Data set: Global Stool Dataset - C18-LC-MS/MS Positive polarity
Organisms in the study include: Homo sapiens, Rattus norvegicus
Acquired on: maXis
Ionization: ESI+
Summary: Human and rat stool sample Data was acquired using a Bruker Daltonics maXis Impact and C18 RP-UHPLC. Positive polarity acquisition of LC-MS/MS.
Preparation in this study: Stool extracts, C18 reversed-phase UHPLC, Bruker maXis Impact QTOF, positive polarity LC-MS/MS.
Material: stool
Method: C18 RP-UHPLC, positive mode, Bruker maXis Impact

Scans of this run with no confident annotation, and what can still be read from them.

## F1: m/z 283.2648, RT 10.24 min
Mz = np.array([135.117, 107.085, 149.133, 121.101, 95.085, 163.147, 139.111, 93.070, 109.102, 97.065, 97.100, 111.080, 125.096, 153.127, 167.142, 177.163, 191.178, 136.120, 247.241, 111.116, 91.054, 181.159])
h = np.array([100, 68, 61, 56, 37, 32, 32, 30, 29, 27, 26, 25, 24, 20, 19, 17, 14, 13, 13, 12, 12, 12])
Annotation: Small ions: 153.127 C10H17O+, 125.096 C8H13O+, 97.065 C6H9O+, 95.085 C7H11+.

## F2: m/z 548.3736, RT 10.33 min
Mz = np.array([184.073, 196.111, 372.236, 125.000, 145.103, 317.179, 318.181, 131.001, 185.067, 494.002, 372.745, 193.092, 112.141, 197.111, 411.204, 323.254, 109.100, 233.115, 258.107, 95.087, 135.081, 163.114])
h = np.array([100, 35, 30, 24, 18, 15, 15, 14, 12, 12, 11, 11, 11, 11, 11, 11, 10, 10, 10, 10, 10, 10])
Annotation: No annotation.

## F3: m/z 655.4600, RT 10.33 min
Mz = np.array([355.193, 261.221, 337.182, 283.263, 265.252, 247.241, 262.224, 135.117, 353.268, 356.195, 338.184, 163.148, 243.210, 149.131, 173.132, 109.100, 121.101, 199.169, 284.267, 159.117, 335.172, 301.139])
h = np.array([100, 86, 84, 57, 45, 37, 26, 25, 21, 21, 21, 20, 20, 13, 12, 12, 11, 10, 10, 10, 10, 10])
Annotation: Small ions: 173.132 C13H17+, 163.148 C12H19+, 159.117 C12H15+, 149.131 C11H17+, 135.117 C10H15+, 121.101 C9H13+, 109.100 C8H13+.

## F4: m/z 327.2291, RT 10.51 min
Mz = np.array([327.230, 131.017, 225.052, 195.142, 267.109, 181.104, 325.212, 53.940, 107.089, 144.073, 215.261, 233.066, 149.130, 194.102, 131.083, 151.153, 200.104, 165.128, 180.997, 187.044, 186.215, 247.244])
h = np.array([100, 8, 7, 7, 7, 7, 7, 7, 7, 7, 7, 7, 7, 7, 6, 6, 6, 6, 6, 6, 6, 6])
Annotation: Ion formula probably C20H32NaO2+.

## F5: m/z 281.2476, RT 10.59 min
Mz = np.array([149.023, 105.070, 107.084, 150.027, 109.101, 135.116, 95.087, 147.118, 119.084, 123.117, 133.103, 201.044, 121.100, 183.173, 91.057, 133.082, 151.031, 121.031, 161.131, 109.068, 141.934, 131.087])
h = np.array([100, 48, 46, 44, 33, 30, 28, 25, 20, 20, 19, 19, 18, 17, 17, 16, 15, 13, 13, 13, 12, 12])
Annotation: Ion formula probably C18H33O2+. Much of the strong signal is not assigned to this ion.

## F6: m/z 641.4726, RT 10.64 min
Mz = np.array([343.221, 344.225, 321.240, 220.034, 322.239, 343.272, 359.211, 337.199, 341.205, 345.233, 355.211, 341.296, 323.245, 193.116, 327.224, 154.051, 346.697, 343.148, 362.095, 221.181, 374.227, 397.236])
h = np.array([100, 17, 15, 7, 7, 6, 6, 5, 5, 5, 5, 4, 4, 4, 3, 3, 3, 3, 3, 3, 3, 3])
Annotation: Ion formula probably C38H66NaO6+.
Assigned peaks: 343.221: C20H32NaO3+ | 355.211: C19H31O6+

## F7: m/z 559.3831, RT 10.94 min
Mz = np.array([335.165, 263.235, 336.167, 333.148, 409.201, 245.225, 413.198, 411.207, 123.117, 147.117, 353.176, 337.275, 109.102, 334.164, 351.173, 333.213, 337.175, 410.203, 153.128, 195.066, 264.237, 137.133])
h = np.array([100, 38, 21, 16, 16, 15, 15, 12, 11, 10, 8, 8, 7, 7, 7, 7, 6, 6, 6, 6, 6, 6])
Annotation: Small ions: 123.117 C9H15+, 109.102 C8H13+.

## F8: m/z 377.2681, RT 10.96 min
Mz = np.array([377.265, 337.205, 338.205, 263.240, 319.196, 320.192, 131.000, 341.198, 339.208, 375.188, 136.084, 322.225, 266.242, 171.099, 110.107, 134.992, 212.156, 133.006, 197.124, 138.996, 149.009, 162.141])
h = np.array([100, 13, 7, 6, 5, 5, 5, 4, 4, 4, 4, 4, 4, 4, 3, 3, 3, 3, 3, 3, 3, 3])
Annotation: Ion formula probably C21H38NaO4+. Another ion of the same compound would help confirm this.

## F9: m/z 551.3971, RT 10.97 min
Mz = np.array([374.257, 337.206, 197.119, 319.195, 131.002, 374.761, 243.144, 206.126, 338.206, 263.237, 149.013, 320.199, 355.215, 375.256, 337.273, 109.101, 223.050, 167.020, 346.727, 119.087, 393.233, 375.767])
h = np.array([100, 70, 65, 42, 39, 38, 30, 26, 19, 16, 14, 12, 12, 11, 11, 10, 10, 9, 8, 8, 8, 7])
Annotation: Small ions: 109.101 C8H13+.

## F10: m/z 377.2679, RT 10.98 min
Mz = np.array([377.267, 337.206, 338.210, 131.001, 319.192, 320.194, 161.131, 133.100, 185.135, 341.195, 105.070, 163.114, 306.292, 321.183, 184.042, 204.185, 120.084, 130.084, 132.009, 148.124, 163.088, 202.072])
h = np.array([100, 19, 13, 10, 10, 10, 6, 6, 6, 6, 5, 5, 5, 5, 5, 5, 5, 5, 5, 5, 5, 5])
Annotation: Composition C21H38NaO4+; not identified further. Another ion of the same compound would help confirm this.

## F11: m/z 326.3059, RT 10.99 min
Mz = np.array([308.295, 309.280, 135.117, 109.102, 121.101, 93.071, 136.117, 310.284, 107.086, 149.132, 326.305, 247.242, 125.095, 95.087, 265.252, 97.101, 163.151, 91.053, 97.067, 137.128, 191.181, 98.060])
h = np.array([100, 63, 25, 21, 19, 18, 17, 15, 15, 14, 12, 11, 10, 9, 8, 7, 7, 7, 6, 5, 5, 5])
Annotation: C20H40NO2+; most likely C20H39NO2 as [M+H]+. No structure assigned. Estimated probability 0.72.
Assigned peaks: 97.101: C7H13+ | 98.060: C5H8NO+ | 107.086: C8H11+ | 109.102: C8H13+ | 121.101: C9H13+ | 125.095: C8H13O+ | 135.117: C10H15+ | 149.132: C11H17+ | 247.242: C18H31+ | 265.252: C18H33O+ | 308.295: C20H38NO+ | 326.305: C20H40NO2+ (precursor)

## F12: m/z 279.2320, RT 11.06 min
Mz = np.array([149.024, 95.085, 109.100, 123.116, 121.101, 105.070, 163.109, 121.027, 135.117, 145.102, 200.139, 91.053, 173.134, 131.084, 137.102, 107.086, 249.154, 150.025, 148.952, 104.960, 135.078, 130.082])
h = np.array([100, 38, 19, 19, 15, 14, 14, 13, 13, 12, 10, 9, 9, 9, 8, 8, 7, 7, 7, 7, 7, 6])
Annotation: Composition C18H31O2+; not identified further. Much of the strong signal is not assigned to this ion.

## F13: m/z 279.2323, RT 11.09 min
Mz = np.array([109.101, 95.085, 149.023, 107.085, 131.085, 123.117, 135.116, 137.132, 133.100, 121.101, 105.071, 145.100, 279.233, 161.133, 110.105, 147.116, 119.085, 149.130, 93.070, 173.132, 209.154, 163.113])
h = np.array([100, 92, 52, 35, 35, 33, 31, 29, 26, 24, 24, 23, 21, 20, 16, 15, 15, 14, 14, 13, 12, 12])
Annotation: Tentatively the lipid FA 18:3 (C18H30O2, [M+H]+). Estimated probability 0.52.
Assigned peaks: 93.070: C7H9+ | 95.085: C7H11+ | 107.085: C8H11+ | 109.101: C8H13+ | 119.085: C9H11+ | 121.101: C9H13+ | 123.117: C9H15+ | 131.085: C10H11+ | 133.100: C10H13+ | 135.116: C10H15+ | 137.132: C10H17+ | 145.100: C11H13+ | 147.116: C11H15+ | 161.133: C12H17+ | 209.154: C13H21O2+ | 279.233: C18H31O2+ (precursor)

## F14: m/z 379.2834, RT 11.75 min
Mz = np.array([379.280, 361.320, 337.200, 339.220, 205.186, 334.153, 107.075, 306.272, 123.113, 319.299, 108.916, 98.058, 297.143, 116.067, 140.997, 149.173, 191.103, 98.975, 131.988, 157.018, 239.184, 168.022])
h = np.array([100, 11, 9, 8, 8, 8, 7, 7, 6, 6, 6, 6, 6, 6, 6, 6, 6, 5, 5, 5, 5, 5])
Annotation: Composition C21H40NaO4+; not identified further. Another ion of the same compound would help confirm this.

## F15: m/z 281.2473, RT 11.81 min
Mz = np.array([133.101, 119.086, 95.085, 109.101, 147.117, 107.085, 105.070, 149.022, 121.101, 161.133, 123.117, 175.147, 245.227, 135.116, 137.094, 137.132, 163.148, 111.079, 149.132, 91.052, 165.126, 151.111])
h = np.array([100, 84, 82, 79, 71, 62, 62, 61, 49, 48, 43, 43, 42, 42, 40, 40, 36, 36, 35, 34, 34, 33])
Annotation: Composition C18H33O2+; not identified further. This scan alone may not settle the call. Estimated probability 0.97.
Assigned peaks: 95.085: C7H11+ | 105.070: C8H9+ | 107.085: C8H11+ | 109.101: C8H13+ | 111.079: C7H11O+ | 119.086: C9H11+ | 121.101: C9H13+ | 123.117: C9H15+ | 133.101: C10H13+ | 135.116: C10H15+ | 137.132: C10H17+ | 147.117: C11H15+ | 149.132: C11H17+ | 151.111: C10H15O+ | 163.148: C12H19+ | 165.126: C11H17O+ | 245.227: C18H29+

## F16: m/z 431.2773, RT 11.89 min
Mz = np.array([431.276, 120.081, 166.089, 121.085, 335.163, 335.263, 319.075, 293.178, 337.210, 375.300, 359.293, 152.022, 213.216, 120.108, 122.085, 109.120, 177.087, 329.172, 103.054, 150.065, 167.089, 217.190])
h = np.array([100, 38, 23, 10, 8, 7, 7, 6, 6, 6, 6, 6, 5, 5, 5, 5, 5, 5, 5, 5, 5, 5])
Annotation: Small ions: 120.081 C8H10N+, 103.054 C8H7+.

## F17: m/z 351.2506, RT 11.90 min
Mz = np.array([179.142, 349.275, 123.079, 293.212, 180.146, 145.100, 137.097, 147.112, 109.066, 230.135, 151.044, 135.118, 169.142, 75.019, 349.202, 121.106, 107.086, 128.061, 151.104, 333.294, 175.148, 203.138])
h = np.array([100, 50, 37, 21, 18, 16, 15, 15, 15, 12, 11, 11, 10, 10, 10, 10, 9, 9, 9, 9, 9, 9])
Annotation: Small ions: 147.112 C6H15N2O2+.

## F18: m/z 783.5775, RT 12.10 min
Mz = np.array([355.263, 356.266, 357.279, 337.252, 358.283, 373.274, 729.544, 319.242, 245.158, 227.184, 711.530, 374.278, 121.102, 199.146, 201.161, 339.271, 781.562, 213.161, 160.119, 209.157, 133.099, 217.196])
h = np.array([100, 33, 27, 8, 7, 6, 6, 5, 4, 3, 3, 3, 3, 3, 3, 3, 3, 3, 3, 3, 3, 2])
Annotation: [M+H]+ of C48H78O8; a weak lead is CC(CCC(=O)O)C1CCC2C3C(O)CC4CC(OC(=O)CCC(C)C5CCC6C7C(O)CC8CC(O)CCC8(C)C7CC(O)C56C)CCC4(C)C3CCC12C or something close to it. Estimated probability 0.51.
Ranked candidates for C48H78O8 [M+H]+: CC(CCC(=O)O)C1CCC2C3C(O)CC4CC(OC(=O)CCC(C)C5CCC6C7C(O)CC8CC(O)CCC8(C)C7CC(O)C56C)CCC4(C)C3CCC12C 0.29 | CC(CCC(=O)OC1CCC2(C)C(C1)CC(O)C1C2CC(O)C2(C)C(C(C)CCC(=O)O)CCC12)C1CCC2C3CCC4CC(O)CCC4(C)C3CC(O)C12C 0.12 | CC(CCC(=O)OC1CCC2(C)C(C1)CC(O)C1C2CC(O)C2(C)C(C(C)CCC(=O)O)CCC12)C1CCC2C3C(O)CC4CC(O)CCC4(C)C3CCC12C 0.07 | other 0.52
Assigned peaks: 319.242: C24H31+ | 337.252: C24H33O+ | 355.263: C24H35O2+ | 357.279: C24H37O2+ | 373.274: C24H37O3+ | 729.544: C48H73O5+

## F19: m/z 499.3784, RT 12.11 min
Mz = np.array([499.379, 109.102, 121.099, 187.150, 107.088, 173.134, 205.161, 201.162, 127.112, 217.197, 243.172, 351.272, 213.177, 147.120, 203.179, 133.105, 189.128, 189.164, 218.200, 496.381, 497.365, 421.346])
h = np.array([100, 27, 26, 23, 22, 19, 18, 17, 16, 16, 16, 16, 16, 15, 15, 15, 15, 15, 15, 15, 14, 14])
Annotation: Composition C32H51O4+; not identified further.

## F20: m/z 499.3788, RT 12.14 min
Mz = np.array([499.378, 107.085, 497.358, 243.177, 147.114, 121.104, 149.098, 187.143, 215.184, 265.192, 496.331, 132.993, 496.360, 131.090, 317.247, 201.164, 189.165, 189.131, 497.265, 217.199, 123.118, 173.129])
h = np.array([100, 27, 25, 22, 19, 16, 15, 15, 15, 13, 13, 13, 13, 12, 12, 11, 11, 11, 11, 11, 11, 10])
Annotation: Ion formula probably C32H51O4+. Much of the strong signal is not assigned to this ion.

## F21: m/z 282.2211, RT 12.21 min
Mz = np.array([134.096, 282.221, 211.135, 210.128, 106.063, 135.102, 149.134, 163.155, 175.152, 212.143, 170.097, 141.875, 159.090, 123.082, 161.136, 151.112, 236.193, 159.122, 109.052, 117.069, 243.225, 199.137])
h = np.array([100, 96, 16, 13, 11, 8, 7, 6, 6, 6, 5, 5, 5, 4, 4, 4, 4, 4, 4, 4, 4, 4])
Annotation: [M+H]+ of C20H27N; probably DBDPA, CC(C)(C)c1ccc(Nc2ccc(C(C)(C)C)cc2)cc1 or a near isomer. Class: Benzene and substituted derivatives. Estimated probability 0.76.
Ranked candidates for C20H27N [M+H]+: DBDPA, CC(C)(C)c1ccc(Nc2ccc(C(C)(C)C)cc2)cc1 0.47 | N-phenyl-4-(2,4,4-trimethylpentan-2-yl)aniline, CC(C)(C)CC(C)(C)c1ccc(Nc2ccccc2)cc1 0.13 | other 0.40
Assigned peaks: 117.069: C9H9+ | 134.096: C9H12N+ | 210.128: C15H16N+ | 211.135: C15H17N+• | 212.143: C15H18N+ | 282.221: C20H28N+ (precursor)

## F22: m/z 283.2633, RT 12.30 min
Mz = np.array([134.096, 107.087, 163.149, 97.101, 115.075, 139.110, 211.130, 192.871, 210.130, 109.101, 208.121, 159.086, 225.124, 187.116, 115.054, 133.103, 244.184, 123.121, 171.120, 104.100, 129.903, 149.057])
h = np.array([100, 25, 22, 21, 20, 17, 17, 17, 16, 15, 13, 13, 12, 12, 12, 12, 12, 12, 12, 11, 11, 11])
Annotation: Small ions: 109.101 C8H13+, 97.101 C7H13+.
